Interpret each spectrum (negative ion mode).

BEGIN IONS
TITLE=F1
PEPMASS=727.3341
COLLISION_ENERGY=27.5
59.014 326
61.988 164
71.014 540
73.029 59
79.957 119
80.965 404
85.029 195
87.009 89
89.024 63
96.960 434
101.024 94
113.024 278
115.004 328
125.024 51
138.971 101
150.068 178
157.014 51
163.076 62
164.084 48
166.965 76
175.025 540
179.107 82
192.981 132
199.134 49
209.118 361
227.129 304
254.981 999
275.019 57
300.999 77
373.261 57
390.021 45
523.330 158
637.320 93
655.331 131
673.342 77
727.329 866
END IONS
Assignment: Low-mass fragments fit 115.004 C4H3O4-, 113.024 C5H5O3-, 85.029 C4H5O2-, 71.014 C3H3O2-, 59.014 C2H3O2-. Commonly read as 113.024 (hexuronic acid or hexose fragment), though other structures fit.

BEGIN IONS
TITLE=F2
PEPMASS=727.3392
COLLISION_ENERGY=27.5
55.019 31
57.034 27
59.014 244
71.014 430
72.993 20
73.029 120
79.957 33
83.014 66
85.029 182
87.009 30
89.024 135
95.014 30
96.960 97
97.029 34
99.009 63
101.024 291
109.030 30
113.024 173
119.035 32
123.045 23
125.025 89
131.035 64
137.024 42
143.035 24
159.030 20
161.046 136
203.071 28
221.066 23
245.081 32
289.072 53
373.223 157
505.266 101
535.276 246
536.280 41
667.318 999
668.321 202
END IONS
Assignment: Main product ions: 667.318 C30H51O16-, 101.024 C4H5O3-, 71.014 C3H3O2-. Ion formula probably C32H55O18-.

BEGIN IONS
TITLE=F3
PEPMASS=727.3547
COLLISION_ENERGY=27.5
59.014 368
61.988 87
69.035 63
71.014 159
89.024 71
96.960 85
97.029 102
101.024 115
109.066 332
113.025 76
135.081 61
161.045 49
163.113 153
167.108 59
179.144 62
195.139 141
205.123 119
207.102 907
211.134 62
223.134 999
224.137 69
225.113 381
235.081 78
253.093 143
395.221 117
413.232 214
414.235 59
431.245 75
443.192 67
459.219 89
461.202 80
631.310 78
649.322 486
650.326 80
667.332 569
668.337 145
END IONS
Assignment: Low-mass fragments fit 163.113 C11H15O-, 109.066 C7H9O-, 101.024 C4H5O3-, 71.014 C3H3O2-, 59.014 C2H3O2-.

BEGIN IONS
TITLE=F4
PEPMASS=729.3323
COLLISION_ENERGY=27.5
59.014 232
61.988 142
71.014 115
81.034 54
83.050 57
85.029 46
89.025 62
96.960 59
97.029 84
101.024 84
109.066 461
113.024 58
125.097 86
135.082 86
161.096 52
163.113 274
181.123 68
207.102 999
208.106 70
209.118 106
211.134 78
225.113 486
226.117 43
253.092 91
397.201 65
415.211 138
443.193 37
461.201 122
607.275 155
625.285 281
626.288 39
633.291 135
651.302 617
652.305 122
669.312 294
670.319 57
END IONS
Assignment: Main product ions: 651.302 C33H47O13-, 207.102 C12H15O3-. Ion formula probably C35H53O16-.

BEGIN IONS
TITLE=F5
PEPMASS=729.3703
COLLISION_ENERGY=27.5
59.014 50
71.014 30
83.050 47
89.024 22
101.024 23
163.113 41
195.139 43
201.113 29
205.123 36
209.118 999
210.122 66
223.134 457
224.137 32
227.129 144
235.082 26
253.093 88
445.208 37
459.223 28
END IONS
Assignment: Ranked ion formulas (unconfirmed): C36H57O15-, score 0.79. Assuming C36H57O15-: fragments: 253.093 C9H17O8-, 227.129 C12H19O4-, 223.134 C13H19O3-, 209.118 C12H17O3-.

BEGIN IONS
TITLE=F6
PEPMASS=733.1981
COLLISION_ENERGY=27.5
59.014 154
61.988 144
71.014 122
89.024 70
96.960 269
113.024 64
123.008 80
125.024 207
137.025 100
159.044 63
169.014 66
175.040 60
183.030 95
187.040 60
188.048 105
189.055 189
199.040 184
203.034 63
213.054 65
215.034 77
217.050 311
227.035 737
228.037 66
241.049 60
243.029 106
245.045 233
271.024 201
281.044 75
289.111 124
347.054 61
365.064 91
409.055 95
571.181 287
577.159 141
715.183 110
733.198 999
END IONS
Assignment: Peaks explained: 227.035 C13H7O4-, 217.050 C12H9O4-. Ion formula probably C34H37O18-.

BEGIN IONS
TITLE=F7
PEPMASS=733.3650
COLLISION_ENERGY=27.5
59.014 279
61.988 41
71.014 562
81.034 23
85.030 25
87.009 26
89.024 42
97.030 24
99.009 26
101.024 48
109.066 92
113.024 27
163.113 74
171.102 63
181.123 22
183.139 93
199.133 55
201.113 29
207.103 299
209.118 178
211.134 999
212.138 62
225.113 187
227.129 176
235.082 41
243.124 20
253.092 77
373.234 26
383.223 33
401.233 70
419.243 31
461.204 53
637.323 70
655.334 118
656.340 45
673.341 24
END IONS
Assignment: Low-mass fragments fit 109.066 C7H9O-, 71.014 C3H3O2-, 59.014 C2H3O2-.

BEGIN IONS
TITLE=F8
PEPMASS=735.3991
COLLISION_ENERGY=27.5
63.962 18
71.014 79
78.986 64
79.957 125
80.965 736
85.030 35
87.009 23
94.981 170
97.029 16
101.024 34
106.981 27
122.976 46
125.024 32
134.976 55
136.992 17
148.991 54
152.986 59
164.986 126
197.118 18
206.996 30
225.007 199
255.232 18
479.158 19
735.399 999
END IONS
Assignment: Likely formula C36H64O13S ([M-H]-, ion C36H63O13S-). Class: Glycerolipids.

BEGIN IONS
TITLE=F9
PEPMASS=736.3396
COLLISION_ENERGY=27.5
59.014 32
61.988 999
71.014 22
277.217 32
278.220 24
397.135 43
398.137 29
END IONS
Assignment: Ranked ion formulas (unconfirmed): C46H46N3O6-, score 0.12.

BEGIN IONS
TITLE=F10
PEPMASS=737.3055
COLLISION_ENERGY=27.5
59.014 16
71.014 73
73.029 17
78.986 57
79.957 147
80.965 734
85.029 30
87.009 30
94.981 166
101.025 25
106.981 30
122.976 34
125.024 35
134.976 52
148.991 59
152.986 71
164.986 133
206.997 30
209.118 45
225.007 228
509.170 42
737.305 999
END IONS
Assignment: Fragments: 225.007 C6H9O7S-, 164.986 C4H5O5S-, 152.986 C3H5O5S-, 94.981 CH3O3S-, 80.965 HO3S-, 71.014 C3H3O2-. Ion formula probably C33H53O16S-.

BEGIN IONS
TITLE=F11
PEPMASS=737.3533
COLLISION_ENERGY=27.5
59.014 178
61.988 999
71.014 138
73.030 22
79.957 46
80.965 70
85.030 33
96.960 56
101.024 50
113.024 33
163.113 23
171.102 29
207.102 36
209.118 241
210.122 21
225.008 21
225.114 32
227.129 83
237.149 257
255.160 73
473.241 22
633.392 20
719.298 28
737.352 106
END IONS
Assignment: Low-mass fragments fit 71.014 C3H3O2-, 59.014 C2H3O2-.

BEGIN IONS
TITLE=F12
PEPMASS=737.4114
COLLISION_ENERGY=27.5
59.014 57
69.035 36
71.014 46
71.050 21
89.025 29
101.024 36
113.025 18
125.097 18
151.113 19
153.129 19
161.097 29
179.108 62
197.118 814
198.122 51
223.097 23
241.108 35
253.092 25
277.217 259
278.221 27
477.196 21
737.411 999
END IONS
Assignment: Fragments: 277.217 C18H29O2-, 197.118 C11H17O3-, 179.108 C11H15O2-, 59.014 C2H3O2-. Likely formula C39H62O13 ([M-H]-, ion C39H61O13-).

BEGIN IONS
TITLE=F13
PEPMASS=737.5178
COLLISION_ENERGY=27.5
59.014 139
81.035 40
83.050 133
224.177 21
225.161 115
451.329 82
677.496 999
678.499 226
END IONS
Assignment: Losses from the precursor: C2H4O2 to 677.496. Low-mass fragments fit 83.050 C5H7O-, 59.014 C2H3O2-.

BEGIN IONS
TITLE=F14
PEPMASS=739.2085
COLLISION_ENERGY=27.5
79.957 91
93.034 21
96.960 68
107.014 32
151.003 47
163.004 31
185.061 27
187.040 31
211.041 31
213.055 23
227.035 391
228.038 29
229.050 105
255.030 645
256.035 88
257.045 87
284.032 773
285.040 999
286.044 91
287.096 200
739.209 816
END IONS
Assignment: Main product ions: 285.040 C15H9O6-, 257.045 C14H9O5-, 229.050 C13H9O4-, 227.035 C13H7O4-. Likely Clitorin, CC1OC(OCC2OC(Oc3c(-c4ccc(O)cc4)oc4cc(O)cc(O)c4c3=O)C(OC3OC(C)C(O)C(O)C3O)C(O)C2O)C(O)C(O)C1O or a close isomer (C33H40O19, [M-H]-).
Candidates for C33H40O19 [M-H]-, with the chance of each: 0.20 Clitorin, CC1OC(OCC2OC(Oc3c(-c4ccc(O)cc4)oc4cc(O)cc(O)c4c3=O)C(OC3OC(C)C(O)C(O)C3O)C(O)C2O)C(O)C(O)C1O; 0.06 Kaempferol 3-(2''-rhamnosylrutinoside), CC1OC(OC2C(OCC3OC(Oc4c(-c5ccc(O)cc5)oc5cc(O)cc(O)c5c4=O)C(O)C(O)C3O)OC(C)C(O)C2O)C(O)C(O)C1O; 0.05 CC1OC(OC2C(Oc3c(-c4ccc(O)cc4)oc4cc(O)cc(O)c4c3=O)OC(CO)C(O)C2OC2OC(C)C(O)C(O)C2O)C(O)C(O)C1O; 0.03 CC1OC(OC2C(C)OC(OCC3OC(Oc4c(-c5ccc(O)cc5)oc5cc(O)cc(O)c5c4=O)C(O)C(O)C3O)C(O)C2O)C(O)C(O)C1O; 0.66 not listed

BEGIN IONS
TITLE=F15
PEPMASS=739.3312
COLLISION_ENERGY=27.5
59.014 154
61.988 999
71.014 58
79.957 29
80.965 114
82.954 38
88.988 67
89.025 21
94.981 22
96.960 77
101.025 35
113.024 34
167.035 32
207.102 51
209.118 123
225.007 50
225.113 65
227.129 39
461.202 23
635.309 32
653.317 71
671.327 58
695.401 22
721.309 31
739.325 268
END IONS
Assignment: Low-mass fragments fit 71.014 C3H3O2-, 59.014 C2H3O2-.

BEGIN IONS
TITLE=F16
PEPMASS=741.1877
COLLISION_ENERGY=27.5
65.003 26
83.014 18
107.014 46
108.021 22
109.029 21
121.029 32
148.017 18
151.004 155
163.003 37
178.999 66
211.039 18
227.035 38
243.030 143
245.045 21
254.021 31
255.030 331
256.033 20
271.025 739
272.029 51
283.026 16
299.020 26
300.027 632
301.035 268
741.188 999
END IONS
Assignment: Assigned ions: 243.030 C13H7O5-, 227.035 C13H7O4-. [M-H]- of C32H38O20; a weak lead is CC1OC(OCC2OC(Oc3c(-c4ccc(O)c(O)c4)oc4cc(O)cc(O)c4c3=O)C(OC3OCC(O)(CO)C3O)C(O)C2O)C(O)C(O)C1O or something close to it. Class: Flavonoids.
Candidates for C32H38O20 [M-H]-, with the chance of each: 0.20 CC1OC(OCC2OC(Oc3c(-c4ccc(O)c(O)c4)oc4cc(O)cc(O)c4c3=O)C(OC3OCC(O)(CO)C3O)C(O)C2O)C(O)C(O)C1O; 0.05 Helicianeoide B, CC1OC(Oc2c(-c3ccc(O)c(O)c3)oc3cc(O)cc(O)c3c2=O)C(OC2OC(COC3OCC(O)C(O)C3O)C(O)C(O)C2O)C(O)C1O; 0.05 quercetin 3-(2G-xylosylrutinoside), CC1OC(OCC2OC(Oc3c(-c4ccc(O)c(O)c4)oc4cc(O)cc(O)c4c3=O)C(OC3OCC(O)C(O)C3O)C(O)C2O)C(O)C(O)C1O; 0.70 not listed

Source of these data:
Species named by the depositors: Camellia sinensis
Instrument: Q Exactive
Title: Reference metabolome of Camellia sinensis, several tissues, redundant spectra removed
